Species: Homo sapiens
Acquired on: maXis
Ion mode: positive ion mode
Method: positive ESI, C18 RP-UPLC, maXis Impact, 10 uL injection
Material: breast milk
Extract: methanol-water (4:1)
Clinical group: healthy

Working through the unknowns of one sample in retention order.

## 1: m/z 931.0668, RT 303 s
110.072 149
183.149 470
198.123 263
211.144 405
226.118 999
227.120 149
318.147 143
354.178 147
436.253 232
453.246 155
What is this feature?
Not annotated.

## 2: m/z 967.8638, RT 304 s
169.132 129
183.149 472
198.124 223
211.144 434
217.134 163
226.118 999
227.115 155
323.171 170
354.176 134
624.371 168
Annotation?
Unknown.

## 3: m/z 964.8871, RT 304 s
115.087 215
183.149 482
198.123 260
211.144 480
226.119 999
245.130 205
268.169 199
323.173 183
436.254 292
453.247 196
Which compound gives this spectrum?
Low-mass fragments fit 115.087 C5H11N2O+.

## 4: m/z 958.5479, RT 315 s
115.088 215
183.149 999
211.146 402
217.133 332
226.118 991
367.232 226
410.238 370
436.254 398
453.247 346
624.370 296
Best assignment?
Unknown.
